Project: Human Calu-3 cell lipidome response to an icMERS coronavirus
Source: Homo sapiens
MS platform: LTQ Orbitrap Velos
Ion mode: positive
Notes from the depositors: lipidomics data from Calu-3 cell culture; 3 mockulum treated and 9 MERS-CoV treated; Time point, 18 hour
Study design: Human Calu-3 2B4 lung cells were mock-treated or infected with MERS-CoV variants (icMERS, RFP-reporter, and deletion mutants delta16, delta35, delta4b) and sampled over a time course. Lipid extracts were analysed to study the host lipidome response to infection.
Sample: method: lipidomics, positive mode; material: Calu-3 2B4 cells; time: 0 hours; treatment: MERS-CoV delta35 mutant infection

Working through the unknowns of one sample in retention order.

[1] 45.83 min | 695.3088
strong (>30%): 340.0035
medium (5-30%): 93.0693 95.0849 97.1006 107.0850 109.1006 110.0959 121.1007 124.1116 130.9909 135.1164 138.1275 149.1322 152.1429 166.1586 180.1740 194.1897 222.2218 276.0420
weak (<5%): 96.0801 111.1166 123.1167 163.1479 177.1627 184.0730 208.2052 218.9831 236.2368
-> Fragments with one fitting formula: 166.1586 C11H20N+, 152.1429 C10H18N+, 149.1322 C11H17+, 138.1275 C9H16N+, 135.1164 C10H15+, 124.1116 C8H14N+, 121.1007 C9H13+, 110.0959 C7H12N+, 109.1006 C8H13+, 107.0850 C8H11+, 97.1006 C7H13+, 95.0849 C7H11+, 93.0693 C7H9+.

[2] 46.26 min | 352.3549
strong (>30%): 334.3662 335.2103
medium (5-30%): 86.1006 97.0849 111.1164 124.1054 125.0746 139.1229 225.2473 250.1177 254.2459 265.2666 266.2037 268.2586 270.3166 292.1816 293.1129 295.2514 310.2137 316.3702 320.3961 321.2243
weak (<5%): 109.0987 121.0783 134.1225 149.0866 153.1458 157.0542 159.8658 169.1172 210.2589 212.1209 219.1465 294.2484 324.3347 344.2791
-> Fragments with one fitting formula: 139.1229 C8H15N2+, 111.1164 C8H15+.

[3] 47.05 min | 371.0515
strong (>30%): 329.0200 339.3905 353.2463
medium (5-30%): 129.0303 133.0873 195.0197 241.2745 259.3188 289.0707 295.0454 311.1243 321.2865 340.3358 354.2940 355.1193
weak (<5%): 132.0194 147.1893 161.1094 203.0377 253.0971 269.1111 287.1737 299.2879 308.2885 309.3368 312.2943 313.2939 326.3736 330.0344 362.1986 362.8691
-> Likely metal adduct ion. A better scan would help confirm this.

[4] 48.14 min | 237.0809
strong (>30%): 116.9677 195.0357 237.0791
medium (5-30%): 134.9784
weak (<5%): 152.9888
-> Likely calcium adduct ion: CaC8H21O3S+.

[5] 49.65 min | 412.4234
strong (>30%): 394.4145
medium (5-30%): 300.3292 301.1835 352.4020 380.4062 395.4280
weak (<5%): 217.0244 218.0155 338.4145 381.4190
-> Neutral losses: H2O to 394.4145. Ranked ion formulas (unconfirmed): C25H54N3O+ (score 0.18, explains 29%).

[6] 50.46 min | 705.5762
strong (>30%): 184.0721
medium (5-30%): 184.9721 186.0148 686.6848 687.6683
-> Ranked ion formulas (unconfirmed): C40H82O7P+ (score 0.12, explains 74%).

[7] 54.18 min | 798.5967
strong (>30%): 544.4374 [C34H58NO4+] 766.6752
medium (5-30%): 184.0373 [C4H11NO5P+] 613.6413
weak (<5%): 185.0050
-> Tentative composition C45H85NO8P+.

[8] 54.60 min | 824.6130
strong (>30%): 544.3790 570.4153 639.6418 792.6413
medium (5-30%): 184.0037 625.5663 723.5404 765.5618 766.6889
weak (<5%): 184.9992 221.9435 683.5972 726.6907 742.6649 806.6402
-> The ion is C47H87NO8P+. A better scan would help confirm this.

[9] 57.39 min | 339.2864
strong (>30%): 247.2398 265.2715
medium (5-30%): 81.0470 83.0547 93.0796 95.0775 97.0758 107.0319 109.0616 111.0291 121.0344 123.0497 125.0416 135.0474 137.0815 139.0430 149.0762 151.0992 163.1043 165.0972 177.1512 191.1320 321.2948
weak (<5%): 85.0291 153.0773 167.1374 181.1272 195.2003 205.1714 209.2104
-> The ion is C21H39O3+. A better scan would help confirm this.

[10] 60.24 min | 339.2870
strong (>30%): 339.2886 [precursor]
medium (5-30%): 95.0850 [C7H11+] 97.1007 [C7H13+] 109.1008 [C8H13+] 121.1009 [C9H13+] 135.1165 [C10H15+] 149.1322 [C11H17+ loss of C10H22O3] 265.2521 [C18H33O+ loss of C3H6O2]
weak (<5%): 93.0694 [C7H9+] 97.0644 [C6H9O+] 107.0851 [C8H11+] 111.0801 [C7H11O+] 111.1164 [C8H15+] 123.1165 [C9H15+] 125.0956 [C8H13O+] 125.1323 [C9H17+] 137.1320 [C10H17+] 139.1115 [C9H15O+] 151.1479 [C11H19+ loss of C10H20O3] 153.1272 [C10H17O+ loss of C11H22O2] 163.1477 [C12H19+ loss of C9H20O3] 165.1635 [C12H21+ loss of C9H18O3] 167.1425 [C11H19O+ loss of C10H20O2] 177.1630 [C13H21+ loss of C8H18O3] 181.1579 [C12H21O+ loss of C9H18O2] 191.1792 [C14H23+ loss of C7H16O3] 205.1945 [C15H25+ loss of C6H14O3] 247.2415 [C18H31+ loss of C3H8O3]
-> C21H39O3+; most likely C21H40O4 as [M+H-H2O]+. No structure assigned.

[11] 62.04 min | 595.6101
strong (>30%): 565.6013 [C37H77N2O+ loss of CH2O] 595.6124 [precursor]
medium (5-30%): 266.2835 [C18H36N+] 296.3305 [C20H42N+] 547.5908 [C37H75N2+ loss of CH4O2] 563.5867 [C37H75N2O+ loss of CH4O]
weak (<5%): 264.2681 294.3150 296.2943 [C19H38NO+] 307.3098 339.3362 535.5531 548.5755
-> Tentative composition C38H79N2O2+.

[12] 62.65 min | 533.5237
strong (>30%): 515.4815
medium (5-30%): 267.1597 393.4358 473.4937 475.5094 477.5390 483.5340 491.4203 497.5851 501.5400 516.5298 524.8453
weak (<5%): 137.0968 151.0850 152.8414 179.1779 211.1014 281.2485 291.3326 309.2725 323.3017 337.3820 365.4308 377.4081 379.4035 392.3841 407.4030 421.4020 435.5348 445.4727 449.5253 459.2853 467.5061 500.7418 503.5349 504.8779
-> The ion is C36H69O2+. A better scan would help confirm this.

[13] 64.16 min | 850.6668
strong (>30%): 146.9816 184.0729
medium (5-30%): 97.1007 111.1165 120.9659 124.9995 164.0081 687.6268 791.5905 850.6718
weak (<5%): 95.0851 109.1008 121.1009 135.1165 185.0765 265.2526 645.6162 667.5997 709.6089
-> Fragments with one fitting formula: 111.1165 C8H15+, 97.1007 C7H13+.

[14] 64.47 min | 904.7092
strong (>30%): 183.9637 [C2H3NO7P+]
medium (5-30%): 592.4727 721.7462 763.6978 [C52H91O3+ loss of C2H8NO4P] 843.6684 844.6467 845.6682 886.0618 886.8307 887.8117
weak (<5%): 185.0880 520.4963 574.6038 817.4247 822.7167 846.7704
-> Tentative composition C54H99NO7P+.

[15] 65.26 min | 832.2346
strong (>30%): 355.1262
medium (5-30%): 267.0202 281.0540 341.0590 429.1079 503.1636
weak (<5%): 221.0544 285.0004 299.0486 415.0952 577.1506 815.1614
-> Likely siloxane background ion. A better scan would help confirm this.

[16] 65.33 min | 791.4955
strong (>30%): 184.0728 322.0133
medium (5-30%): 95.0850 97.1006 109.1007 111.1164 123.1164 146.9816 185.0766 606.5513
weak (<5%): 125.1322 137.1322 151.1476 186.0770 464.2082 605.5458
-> Fragments with one fitting formula: 123.1164 C9H15+, 111.1164 C8H15+, 109.1007 C8H13+, 97.1006 C7H13+, 95.0850 C7H11+.
